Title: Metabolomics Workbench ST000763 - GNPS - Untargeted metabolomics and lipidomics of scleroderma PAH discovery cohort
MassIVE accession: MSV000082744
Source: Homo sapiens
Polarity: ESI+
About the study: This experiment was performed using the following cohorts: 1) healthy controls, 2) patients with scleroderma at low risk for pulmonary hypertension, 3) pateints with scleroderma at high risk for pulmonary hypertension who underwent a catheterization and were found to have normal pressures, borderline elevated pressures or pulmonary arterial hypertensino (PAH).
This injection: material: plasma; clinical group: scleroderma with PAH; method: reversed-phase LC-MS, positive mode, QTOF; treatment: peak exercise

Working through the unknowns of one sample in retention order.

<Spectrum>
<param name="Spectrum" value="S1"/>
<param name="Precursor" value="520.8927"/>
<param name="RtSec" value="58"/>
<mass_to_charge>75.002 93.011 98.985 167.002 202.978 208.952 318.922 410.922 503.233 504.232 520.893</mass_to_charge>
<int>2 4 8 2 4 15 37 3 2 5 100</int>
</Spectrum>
Likely inorganic or metal-containing ion. Confidence 0.80.

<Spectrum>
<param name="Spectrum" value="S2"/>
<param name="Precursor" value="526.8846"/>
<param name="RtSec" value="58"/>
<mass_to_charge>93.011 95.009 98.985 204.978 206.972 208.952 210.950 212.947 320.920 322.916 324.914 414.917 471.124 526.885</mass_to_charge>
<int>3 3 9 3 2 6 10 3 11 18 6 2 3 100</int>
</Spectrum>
Likely inorganic or metal-containing ion. Confidence 0.80.

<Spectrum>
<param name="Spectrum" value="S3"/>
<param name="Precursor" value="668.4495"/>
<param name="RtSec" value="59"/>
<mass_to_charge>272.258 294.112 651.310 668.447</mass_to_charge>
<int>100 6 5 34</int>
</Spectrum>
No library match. Formula candidates: C40H62NO7+, score 0.12.

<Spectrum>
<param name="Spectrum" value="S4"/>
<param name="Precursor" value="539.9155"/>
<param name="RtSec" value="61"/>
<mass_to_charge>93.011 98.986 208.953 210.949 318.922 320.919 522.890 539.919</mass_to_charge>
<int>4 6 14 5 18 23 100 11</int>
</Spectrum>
Likely inorganic or metal-containing ion. Confidence 0.80.

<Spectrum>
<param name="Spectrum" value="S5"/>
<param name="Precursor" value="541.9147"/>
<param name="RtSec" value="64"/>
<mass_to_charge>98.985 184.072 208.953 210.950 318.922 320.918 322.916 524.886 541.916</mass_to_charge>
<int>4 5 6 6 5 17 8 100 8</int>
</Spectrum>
Likely inorganic or metal-containing ion. Confidence 0.80.

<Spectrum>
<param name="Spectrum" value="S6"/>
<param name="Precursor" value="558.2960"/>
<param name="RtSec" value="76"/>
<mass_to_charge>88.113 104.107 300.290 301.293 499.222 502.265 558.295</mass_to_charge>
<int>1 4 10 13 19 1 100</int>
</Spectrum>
Tentatively the lipid LPC 18:2 (C26H50NO7P, [M+K]+). Another ion of the same compound would help confirm this. Confidence 0.53.
Peaks:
  88.113 = C5H14N+
  104.107 = C5H14NO+
  300.290 = C18H38NO2+
  499.222 = C23H41KO7P+
  558.295 = C26H50KNO7P+ precursor

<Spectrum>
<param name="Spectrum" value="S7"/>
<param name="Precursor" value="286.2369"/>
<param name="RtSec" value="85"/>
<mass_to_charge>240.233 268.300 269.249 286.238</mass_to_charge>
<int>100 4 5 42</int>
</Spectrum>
C16H32NO3+; most likely C16H31NO3 as [M+H]+. No structure assigned. Confidence 0.90.
Peaks:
  240.233 = C15H30NO+
  286.238 = C16H32NO3+ precursor
Ranked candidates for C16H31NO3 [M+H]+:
  CCCCCCCCCCCN1CC(O)CC1C(=O)O: 0.43
  5-oxo-5-(undecylamino)pentanoic acid, CCCCCCCCCCCNC(=O)CCCC(=O)O: 0.05
  14-(dimethylamino)-14-oxotetradecanoic acid, CN(C)C(=O)CCCCCCCCCCCCC(=O)O: 0.05
  other: 0.47

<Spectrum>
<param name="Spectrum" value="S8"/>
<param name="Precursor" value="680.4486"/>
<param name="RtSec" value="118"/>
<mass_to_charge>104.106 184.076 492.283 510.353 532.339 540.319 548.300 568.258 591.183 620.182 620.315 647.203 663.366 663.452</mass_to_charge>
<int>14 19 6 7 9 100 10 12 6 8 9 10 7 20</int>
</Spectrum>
Best ion formula, uncertain: C34H67NO10P+. A better scan would help confirm this.

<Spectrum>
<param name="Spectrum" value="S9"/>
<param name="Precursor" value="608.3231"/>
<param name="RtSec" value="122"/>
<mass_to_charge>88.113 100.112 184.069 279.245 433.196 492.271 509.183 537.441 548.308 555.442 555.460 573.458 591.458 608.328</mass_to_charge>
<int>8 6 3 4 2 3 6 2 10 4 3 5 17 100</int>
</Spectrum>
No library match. No formula scored well. By mass alone: 100.112 C6H14N+, 88.113 C5H14N+.

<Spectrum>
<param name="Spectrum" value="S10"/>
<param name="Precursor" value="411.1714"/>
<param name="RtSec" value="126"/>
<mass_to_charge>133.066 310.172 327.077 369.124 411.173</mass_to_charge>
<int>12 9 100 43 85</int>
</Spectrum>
C24H28O4P+; most likely C24H27O4P as [M+H]+. No structure assigned. Class: Organic phosphoric acids and derivatives. Confidence 0.95.
Peaks:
  133.066 = C9H9O+
  327.077 = C18H16O4P+
  369.124 = C21H22O4P+
  411.173 = C24H28O4P+ precursor
Ranked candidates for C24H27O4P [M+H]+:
  Bis(2-isopropylphenyl) phenyl phosphate, CC(C)c1ccccc1OP(=O)(Oc1ccccc1)Oc1ccccc1C(C)C: 0.18
  other: 0.82

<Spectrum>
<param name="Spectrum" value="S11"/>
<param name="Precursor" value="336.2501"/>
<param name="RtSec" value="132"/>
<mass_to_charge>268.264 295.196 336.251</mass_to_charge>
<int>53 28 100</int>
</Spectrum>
C18H35NNaO3+; most likely C18H35NO3 as [M+Na]+. No structure assigned. Another ion of the same compound would help confirm this. Confidence 0.75.
Peaks:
  268.264 = C17H34NO+
  336.251 = C18H35NNaO3+ precursor

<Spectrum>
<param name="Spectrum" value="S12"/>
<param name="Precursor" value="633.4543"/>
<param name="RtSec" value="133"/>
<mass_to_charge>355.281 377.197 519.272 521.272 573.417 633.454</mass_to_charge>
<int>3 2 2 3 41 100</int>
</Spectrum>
Best ion formula, uncertain: C32H66NaO10+. Another ion of the same compound would help confirm this.

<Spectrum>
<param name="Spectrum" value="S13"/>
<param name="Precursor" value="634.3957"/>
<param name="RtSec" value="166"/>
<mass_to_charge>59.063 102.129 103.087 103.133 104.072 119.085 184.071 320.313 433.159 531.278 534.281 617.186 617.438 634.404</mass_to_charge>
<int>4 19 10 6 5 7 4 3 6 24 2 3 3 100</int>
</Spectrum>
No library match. No formula scored well. By mass alone: 104.072 C4H10NO2+, 103.087 C4H11N2O+.

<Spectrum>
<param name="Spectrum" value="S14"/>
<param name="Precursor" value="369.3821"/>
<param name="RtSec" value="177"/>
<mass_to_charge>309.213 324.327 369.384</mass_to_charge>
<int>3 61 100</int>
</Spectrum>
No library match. Formula candidates: C23H49N2O+, score 0.14. Precursor loses C2H7N to 324.327.

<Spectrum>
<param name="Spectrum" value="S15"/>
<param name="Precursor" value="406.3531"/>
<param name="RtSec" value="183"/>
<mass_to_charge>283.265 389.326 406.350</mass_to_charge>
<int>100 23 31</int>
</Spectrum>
Best ion formula, uncertain: C22H48NO5+.
